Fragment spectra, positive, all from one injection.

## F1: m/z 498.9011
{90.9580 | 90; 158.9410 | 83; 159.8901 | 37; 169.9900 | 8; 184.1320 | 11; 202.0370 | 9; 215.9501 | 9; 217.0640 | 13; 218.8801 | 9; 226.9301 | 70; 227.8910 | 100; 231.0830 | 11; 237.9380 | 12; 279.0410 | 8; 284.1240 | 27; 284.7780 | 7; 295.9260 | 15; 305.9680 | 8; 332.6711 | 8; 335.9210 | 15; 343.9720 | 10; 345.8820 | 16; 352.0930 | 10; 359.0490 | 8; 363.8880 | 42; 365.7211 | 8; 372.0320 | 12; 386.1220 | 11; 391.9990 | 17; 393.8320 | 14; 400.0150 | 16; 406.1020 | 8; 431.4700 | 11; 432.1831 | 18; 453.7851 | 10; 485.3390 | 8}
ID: Probably not a sample metabolite as such: salt cluster ion, C7H3O10F6Na6+. A better scan would help confirm this. Eluted at 368 s.

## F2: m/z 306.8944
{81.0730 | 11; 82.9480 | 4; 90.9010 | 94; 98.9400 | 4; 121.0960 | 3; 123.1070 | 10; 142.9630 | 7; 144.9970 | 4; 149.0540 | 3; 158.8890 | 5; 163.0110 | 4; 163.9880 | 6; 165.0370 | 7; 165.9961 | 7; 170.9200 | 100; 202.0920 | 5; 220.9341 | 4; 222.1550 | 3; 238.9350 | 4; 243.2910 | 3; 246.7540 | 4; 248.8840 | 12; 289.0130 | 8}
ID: Likely inorganic or metal-containing ion. Eluted at 368 s.

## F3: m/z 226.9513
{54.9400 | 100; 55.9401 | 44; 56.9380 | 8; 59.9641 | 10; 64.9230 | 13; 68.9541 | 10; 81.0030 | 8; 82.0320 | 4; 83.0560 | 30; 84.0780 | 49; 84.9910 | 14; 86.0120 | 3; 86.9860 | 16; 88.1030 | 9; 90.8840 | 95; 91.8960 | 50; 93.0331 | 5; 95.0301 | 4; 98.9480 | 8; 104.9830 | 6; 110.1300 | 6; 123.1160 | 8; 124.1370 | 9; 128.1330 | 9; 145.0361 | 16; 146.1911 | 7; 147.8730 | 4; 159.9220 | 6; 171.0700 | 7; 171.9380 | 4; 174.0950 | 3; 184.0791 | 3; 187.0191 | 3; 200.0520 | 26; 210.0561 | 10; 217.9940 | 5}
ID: Unassigned. Eluted at 368 s.

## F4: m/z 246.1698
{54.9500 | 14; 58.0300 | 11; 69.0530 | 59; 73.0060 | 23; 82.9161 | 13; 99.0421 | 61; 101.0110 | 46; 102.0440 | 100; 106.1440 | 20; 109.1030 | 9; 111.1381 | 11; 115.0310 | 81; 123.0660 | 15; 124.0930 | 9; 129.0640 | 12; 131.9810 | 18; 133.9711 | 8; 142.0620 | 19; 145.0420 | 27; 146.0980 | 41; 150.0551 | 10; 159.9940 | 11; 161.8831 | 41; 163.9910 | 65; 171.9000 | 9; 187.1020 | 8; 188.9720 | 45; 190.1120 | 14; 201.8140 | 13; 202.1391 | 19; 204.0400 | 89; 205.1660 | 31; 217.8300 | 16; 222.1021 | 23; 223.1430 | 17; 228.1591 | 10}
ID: Ion formula probably C12H24NO4+. Some main peaks are unassigned, so the spectrum may be mixed. Eluted at 367 s.

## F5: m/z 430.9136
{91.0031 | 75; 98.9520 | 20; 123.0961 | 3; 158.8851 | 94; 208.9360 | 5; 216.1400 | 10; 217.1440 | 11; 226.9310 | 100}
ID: Probably not a sample metabolite as such: salt cluster ion, C6H6O12Na7+. A better scan would help confirm this. Eluted at 369 s.

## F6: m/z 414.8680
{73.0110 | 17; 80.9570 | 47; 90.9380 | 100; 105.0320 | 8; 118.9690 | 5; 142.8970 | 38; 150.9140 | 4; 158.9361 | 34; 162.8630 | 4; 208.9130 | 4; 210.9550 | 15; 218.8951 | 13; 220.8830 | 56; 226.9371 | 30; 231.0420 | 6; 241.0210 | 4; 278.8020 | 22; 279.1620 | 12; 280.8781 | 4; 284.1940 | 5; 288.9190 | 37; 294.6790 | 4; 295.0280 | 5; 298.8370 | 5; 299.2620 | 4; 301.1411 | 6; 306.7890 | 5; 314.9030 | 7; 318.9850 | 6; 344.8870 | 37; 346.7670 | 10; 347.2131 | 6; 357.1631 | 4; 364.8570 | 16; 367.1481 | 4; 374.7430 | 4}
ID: Likely inorganic or metal-containing ion. Eluted at 369 s.

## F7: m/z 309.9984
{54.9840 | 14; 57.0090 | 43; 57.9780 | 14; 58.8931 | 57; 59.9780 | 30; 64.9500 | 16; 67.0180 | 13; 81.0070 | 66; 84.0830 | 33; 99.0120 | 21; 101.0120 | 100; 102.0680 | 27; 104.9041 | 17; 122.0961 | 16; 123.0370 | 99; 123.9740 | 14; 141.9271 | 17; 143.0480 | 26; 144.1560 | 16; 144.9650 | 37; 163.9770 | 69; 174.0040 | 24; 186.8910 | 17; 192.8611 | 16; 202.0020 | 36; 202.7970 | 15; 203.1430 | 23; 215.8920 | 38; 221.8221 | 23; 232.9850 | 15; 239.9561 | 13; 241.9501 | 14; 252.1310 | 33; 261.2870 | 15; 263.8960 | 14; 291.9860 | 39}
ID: Mass differences fit H2O to 291.9860. Eluted at 366 s.

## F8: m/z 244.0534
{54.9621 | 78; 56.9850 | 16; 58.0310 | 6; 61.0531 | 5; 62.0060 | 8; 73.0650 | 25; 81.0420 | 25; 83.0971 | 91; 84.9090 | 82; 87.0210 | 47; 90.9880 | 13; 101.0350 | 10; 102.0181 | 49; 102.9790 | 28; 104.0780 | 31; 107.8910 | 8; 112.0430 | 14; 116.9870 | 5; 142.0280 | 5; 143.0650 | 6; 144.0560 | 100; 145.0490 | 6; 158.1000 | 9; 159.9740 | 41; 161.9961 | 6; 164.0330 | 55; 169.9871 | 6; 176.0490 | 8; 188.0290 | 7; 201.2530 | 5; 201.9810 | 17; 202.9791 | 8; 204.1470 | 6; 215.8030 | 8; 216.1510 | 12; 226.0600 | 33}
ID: Unknown. Eluted at 369 s.

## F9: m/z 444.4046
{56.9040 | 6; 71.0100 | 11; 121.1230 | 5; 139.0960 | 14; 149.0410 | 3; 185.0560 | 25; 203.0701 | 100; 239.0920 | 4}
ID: The ion is C26H54NO4+. A better scan would help confirm this. Eluted at 367 s.

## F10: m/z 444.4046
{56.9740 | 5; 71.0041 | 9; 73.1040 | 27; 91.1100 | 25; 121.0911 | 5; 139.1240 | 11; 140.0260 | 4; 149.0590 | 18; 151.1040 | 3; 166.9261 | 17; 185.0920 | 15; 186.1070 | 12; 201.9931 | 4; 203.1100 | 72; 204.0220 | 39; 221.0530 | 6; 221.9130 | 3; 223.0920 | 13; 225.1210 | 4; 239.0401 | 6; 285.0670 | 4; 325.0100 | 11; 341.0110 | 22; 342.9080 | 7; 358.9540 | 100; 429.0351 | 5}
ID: Ion formula probably C26H54NO4+. Some main peaks are unassigned, so the spectrum may be mixed. Eluted at 368 s.

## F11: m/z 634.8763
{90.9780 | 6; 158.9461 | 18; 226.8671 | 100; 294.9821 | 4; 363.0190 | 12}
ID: Likely inorganic or metal-containing ion. Eluted at 367 s.

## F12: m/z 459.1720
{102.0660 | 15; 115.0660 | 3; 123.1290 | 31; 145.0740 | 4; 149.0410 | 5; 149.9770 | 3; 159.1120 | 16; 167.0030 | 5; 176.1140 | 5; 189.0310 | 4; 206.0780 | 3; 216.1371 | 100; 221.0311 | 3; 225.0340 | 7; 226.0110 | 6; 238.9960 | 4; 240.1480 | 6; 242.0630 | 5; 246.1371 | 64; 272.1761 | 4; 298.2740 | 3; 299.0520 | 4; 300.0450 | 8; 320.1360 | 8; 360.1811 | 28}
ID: Unassigned. Eluted at 368 s.

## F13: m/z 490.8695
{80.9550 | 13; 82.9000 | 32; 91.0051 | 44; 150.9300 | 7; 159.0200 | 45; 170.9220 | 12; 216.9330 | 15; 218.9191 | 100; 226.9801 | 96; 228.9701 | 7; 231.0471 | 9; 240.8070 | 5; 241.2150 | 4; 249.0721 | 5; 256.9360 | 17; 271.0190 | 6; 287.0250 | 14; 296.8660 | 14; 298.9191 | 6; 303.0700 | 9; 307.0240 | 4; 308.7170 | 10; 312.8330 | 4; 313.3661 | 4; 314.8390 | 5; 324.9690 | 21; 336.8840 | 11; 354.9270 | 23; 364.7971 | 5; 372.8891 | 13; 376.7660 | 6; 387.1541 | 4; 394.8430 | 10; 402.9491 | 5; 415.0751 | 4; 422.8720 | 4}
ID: Likely inorganic or metal-containing ion. Eluted at 369 s.

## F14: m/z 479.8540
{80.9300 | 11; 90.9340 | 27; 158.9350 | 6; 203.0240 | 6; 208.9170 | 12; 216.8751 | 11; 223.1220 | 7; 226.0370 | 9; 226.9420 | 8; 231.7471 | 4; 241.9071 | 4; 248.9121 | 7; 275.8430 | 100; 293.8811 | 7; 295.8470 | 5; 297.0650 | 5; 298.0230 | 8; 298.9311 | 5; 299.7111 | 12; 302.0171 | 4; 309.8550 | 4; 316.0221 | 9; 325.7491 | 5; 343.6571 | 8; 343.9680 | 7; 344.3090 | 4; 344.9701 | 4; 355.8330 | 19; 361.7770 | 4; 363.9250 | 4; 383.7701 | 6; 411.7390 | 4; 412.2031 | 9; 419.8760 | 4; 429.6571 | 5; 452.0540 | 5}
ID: Likely inorganic or metal-containing ion. Eluted at 369 s.

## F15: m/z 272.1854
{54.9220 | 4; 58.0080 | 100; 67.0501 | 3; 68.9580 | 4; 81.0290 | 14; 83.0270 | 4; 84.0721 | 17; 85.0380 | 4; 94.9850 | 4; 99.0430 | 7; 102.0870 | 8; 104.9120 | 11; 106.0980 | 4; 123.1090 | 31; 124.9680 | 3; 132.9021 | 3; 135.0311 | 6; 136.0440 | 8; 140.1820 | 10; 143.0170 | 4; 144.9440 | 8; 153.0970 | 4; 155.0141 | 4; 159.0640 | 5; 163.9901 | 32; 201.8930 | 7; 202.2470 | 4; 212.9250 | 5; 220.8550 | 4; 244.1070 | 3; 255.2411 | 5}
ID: The ion is C14H26NO4+. A better scan would help confirm this. Some main peaks are unassigned, so the spectrum may be mixed. Eluted at 367 s.

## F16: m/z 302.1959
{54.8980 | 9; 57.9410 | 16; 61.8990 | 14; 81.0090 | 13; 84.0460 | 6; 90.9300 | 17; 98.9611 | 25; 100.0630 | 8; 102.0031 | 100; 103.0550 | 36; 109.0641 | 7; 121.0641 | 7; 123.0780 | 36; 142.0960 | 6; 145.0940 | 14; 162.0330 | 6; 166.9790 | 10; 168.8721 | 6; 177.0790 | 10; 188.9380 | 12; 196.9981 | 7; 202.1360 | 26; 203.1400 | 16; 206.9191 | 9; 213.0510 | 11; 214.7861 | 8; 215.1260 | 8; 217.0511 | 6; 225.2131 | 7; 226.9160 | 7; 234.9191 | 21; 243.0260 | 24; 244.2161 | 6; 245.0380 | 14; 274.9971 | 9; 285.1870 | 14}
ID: Ion formula probably C15H28NO5+. A better scan would help confirm this. Some main peaks are unassigned, so the spectrum may be mixed. Eluted at 367 s.

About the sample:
Organism: Homo sapiens
Instrument: Orbitrap Eclipse
Sample: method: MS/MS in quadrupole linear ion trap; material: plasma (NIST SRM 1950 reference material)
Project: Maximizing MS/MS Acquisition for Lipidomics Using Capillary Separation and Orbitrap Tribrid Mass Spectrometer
